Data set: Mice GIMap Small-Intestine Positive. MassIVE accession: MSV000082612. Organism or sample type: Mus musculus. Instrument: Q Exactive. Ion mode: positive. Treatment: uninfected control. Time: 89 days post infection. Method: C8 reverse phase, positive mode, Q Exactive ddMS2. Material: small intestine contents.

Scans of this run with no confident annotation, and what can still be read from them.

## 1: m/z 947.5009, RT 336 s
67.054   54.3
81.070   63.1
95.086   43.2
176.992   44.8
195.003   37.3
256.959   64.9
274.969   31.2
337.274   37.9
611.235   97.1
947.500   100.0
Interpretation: [M+Na]+ of C45H82O15P2; probably CCCCCC=CCC=CCCCCCCCC(=O)OCC(O)COP(=O)(O)OCC(O)COP(=O)(O)OCC(O)COC(=O)CCCCCCCC=CCC=CCCCCC or a near isomer.
Candidates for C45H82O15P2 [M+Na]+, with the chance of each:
- CCCCCC=CCC=CCCCCCCCC(=O)OCC(O)COP(=O)(O)OCC(O)COP(=O)(O)OCC(O)COC(=O)CCCCCCCC=CCC=CCCCCC (0.77)
- something else (0.23)
Fragment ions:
- 67.054 = C5H7+
- 81.070 = C6H9+
- 95.086 = C7H11+
- 176.992 = C3H7NaO5P+
- 195.003 = C3H9NaO6P+
- 256.959 = C3H8NaO8P2+
- 274.969 = C3H10NaO9P2+
- 337.274 = C21H37O3+
- 611.235 = C24H46NaO12P2+
- 947.500 = C45H82NaO15P2+ (precursor)

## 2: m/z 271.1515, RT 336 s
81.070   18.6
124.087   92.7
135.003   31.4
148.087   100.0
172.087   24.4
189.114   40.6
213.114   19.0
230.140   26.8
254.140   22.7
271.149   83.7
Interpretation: By mass alone: 148.087 C8H10N3+, 124.087 C6H10N3+, 81.070 C6H9+. Formula: undetermined. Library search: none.

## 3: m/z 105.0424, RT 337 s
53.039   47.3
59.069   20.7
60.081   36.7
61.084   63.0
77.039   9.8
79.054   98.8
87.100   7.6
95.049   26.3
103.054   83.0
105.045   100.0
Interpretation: By mass alone: 53.039 C4H5+. Formula: undetermined. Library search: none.

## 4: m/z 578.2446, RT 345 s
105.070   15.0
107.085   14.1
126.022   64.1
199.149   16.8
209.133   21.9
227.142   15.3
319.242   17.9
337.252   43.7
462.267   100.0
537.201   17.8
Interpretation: The ion is C26H44NO9S2+.
Fragment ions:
- 105.070 = C8H9+
- 107.085 = C8H11+
- 126.022 = C2H8NO3S+
- 199.149 = C15H19+
- 209.133 = C16H17+
- 227.142 = C16H19O+
- 319.242 = C24H31+
- 337.252 = C24H33O+

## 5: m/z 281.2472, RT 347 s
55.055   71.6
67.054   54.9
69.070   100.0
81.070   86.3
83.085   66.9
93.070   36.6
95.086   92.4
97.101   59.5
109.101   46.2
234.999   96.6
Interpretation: The ion is C18H33O2+.
Fragment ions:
- 55.055 = C4H7+
- 67.054 = C5H7+
- 69.070 = C5H9+
- 81.070 = C6H9+
- 83.085 = C6H11+
- 93.070 = C7H9+
- 95.086 = C7H11+
- 97.101 = C7H13+
- 109.101 = C8H13+

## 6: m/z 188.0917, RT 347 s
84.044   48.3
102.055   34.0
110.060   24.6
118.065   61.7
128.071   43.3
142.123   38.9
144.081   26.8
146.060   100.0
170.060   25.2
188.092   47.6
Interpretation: Best ion formula, uncertain: C8H14NO4+.
Fragment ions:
- 84.044 = C4H6NO+
- 102.055 = C4H8NO2+ (C4H6O2 lost)
- 110.060 = C6H8NO+ (C2H6O3 lost)
- 128.071 = C6H10NO2+ (C2H4O2 lost)
- 188.092 = C8H14NO4+ (precursor)

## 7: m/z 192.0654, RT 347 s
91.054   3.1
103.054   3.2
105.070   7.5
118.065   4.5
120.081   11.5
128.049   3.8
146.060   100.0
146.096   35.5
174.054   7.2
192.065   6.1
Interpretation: Likely formula C10H9NO3 ([M+H]+, ion C10H10NO3+).
Candidates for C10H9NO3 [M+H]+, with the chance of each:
- (2-oxo-2,3-dihydro-1H-indol-3-yl)acetic acid, O=C(O)CC1C(O)=Nc2ccccc21 (0.24)
- 5-hydroxyindole-3-acetic acid, O=C(O)Cc1c[nH]c2ccc(O)cc12 (0.10)
- something else (0.66)
Fragment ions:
- 105.070 = C8H9+ (C2HNO3 lost)
- 118.065 = C8H8N+ (C2H2O3 lost)
- 120.081 = C8H10N+ (C2O3 lost)
- 146.060 = C9H8NO+ (CH2O2 lost)
- 174.054 = C10H8NO2+ (H2O lost)
- 192.065 = C10H10NO3+ (precursor)

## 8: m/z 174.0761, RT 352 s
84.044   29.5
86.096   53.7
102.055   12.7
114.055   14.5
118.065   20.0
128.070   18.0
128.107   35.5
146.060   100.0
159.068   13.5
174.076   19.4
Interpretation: The ion is C7H12NO4+.

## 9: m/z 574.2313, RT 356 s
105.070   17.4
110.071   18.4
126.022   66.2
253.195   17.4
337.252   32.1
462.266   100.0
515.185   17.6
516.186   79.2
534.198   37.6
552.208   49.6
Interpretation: By mass alone: 110.071 C5H8N3+, 105.070 C8H9+. Possible markers: 110.071 (histidine immonium). Formula: undetermined. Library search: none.

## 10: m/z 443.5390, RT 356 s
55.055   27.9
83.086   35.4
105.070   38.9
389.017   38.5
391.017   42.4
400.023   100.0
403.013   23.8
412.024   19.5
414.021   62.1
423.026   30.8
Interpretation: By mass alone: 105.070 C8H9+, 83.086 C6H11+, 55.055 C4H7+. Formula: undetermined. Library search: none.

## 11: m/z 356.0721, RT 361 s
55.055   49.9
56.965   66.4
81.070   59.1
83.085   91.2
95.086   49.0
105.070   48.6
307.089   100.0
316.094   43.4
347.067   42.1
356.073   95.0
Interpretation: By mass alone: 105.070 C8H9+, 95.086 C7H11+, 83.085 C6H11+, 81.070 C6H9+, 55.055 C4H7+. Formula: undetermined. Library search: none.

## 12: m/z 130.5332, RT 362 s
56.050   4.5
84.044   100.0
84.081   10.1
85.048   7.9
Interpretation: Formula: undetermined. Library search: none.

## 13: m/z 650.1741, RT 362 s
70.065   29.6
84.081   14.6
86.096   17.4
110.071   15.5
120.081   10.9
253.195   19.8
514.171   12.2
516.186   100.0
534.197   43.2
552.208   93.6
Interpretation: By mass alone: 120.081 C8H10N+, 110.071 C5H8N3+, 86.096 C5H12N+, 84.081 C5H10N+, 70.065 C4H8N+. Possible markers: 110.071 (histidine immonium), 86.096 (leucine or isoleucine immonium), 70.065 (proline immonium). Formula: undetermined. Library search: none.

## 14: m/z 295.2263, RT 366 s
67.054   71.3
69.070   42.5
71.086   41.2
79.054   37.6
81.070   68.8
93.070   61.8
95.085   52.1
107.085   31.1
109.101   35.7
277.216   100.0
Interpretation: Tentatively the lipid FA 18:3;O (C18H30O3, [M+H]+).
Fragment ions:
- 67.054 = C5H7+
- 69.070 = C5H9+
- 71.086 = C5H11+
- 79.054 = C6H7+
- 81.070 = C6H9+
- 93.070 = C7H9+
- 95.085 = C7H11+
- 107.085 = C8H11+
- 109.101 = C8H13+
- 277.216 = C18H29O2+ (H2O lost)

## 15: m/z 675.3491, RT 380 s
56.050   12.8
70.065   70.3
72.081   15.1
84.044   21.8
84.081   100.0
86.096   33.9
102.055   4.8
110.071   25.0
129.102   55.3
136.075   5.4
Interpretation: By mass alone: 136.075 C8H10NO+, 129.102 C6H13N2O+, 110.071 C5H8N3+, 86.096 C5H12N+, 84.081 C5H10N+, 84.044 C4H6NO+, 72.081 C4H10N+, 70.065 C4H8N+, 56.050 C3H6N+. Possible markers: 110.071 (histidine immonium), 86.096 (leucine or isoleucine immonium), 84.081 (lysine or pipecolate immonium). Formula candidates: C36H47N6O7+ (90% of fragment height). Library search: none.

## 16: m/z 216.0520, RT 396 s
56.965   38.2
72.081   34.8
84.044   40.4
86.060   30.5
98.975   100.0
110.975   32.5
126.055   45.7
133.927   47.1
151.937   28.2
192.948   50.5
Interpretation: By mass alone: 126.055 C6H8NO2+, 86.060 C4H8NO+, 84.044 C4H6NO+, 72.081 C4H10N+. Possible markers: 84.044 (glutamate or glutamine fragment). Formula: undetermined. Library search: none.

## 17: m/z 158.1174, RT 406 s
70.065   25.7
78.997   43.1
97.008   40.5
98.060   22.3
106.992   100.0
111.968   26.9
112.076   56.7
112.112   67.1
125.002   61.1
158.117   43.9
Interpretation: The ion is C8H16NO2+.

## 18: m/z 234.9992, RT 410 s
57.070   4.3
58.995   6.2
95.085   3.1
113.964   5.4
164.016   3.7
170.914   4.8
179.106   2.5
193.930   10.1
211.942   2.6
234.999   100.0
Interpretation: Likely formula C10H6N2OS2 ([M+H]+, ion C10H7N2OS2+).

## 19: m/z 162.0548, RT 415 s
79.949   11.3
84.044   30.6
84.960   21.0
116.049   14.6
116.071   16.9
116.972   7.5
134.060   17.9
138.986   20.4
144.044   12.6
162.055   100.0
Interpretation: The ion is C9H8NO2+.

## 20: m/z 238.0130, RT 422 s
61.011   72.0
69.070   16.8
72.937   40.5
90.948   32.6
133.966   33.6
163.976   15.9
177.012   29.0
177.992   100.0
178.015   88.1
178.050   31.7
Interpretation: Reads as iron adduct ion (FeC6H14O6+).

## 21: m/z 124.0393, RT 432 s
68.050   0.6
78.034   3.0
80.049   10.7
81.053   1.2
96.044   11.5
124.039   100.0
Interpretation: [M+H]+ of C6H5NO2; probably nicotinic acid, O=C(O)c1cccnc1 or a near isomer.
Candidates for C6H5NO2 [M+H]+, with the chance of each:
- nicotinic acid, O=C(O)c1cccnc1 (0.40)
- Isonicotinic acid, O=C(O)c1ccncc1 (0.07)
- 1,4-dihydrofuro[3,4-b]pyrrol-6-one, O=C1OCc2cc[nH]c21 (0.03)
- something else (0.50)
Fragment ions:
- 68.050 = C4H6N+ (C2O2 lost)
- 78.034 = C5H4N+ (CH2O2 lost)
- 80.049 = C5H6N+ (CO2 lost)
- 96.044 = C5H6NO+ (CO lost)
- 124.039 = C6H6NO2+ (precursor)

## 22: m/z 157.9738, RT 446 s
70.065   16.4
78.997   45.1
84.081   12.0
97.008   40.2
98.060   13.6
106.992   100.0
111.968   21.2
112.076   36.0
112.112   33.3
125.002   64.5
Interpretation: Mass differences fit CH2O2 to 111.968. Formula: undetermined. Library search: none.

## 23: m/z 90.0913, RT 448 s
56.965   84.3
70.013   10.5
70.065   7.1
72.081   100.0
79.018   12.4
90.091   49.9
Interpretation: Likely formula C4H11NO ([M+H]+, ion C4H12NO+).

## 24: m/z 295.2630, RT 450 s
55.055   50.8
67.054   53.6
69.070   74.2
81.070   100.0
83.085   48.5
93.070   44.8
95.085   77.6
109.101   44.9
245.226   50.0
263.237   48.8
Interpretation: Tentatively the lipid FA 18:1;O methyl ester (C19H36O3, [M+H-H2O]+).
Fragment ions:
- 55.055 = C4H7+
- 67.054 = C5H7+
- 69.070 = C5H9+
- 81.070 = C6H9+
- 83.085 = C6H11+
- 93.070 = C7H9+
- 95.085 = C7H11+
- 109.101 = C8H13+
- 245.226 = C18H29+ (CH6O2 lost)
- 263.237 = C18H31O+ (CH4O lost)
